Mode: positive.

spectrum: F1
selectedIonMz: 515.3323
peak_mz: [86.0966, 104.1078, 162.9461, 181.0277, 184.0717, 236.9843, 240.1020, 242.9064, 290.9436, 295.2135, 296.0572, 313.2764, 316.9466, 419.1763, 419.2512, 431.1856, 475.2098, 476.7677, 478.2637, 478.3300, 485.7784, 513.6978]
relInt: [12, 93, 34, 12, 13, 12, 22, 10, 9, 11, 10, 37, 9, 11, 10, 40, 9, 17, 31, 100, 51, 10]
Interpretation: By mass alone: 104.1078 C5H14NO+, 86.0966 C5H12N+. Possible markers: 104.1078 (choline). Formula: undetermined. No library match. Observed at 97 s.

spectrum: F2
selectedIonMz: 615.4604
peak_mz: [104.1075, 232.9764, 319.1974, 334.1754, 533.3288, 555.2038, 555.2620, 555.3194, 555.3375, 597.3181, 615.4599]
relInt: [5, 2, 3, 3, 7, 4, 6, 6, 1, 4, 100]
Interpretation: Ion formula probably C36H64NaO6+. Another ion of the same compound would help confirm this. Observed at 115 s.

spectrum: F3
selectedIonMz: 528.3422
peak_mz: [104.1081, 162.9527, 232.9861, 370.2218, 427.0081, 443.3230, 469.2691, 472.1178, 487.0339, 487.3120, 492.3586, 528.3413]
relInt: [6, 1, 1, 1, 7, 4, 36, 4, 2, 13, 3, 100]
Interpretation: Ion formula probably C26H52NNaO6P+. Class: Glycerophospholipids. Observed at 123 s.
Peaks: 528.3413 = C26H52NNaO6P+ (precursor) | 469.2691 = C23H43NaO6P+ loss of C3H9N

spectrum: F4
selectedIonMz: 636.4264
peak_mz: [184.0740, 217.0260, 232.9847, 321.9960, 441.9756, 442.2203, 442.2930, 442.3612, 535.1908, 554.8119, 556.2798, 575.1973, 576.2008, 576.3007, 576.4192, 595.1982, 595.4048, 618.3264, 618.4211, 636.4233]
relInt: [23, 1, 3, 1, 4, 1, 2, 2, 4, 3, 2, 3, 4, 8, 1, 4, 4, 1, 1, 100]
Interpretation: Ion formula probably C32H63NO9P+. A better scan would help confirm this. Observed at 133 s.

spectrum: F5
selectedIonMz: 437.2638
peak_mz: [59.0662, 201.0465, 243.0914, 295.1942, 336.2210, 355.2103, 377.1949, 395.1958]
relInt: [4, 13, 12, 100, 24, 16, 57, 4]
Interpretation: Candidate ion formulas, none certain: C23H37N2O6+, score 0.27. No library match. Observed at 137 s.

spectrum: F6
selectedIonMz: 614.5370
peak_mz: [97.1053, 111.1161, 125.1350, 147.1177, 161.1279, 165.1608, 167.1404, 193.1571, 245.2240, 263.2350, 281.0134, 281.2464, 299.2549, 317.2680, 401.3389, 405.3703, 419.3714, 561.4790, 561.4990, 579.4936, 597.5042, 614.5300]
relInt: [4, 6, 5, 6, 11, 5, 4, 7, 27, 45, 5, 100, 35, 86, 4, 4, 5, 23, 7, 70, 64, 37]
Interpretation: By mass alone: 147.1177 C11H15+, 111.1161 C8H15+. Formula: undetermined. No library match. Observed at 175 s.

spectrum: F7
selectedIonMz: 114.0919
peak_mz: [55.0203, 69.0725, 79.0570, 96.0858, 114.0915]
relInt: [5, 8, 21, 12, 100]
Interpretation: Composition C6H12NO+; not identified further. A better scan would help confirm this. Observed at 182 s.

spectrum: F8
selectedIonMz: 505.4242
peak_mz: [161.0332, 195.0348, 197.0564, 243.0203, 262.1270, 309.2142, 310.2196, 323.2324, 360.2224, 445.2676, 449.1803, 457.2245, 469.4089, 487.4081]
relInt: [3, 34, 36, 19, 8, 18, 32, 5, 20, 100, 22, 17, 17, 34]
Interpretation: Ion formula probably C32H57O4+. Another ion of the same compound would help confirm this. Observed at 188 s.

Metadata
Study organism: Homo sapiens/Rattus norvegicus
Sample metadata: method: QTOF positive mode
Project: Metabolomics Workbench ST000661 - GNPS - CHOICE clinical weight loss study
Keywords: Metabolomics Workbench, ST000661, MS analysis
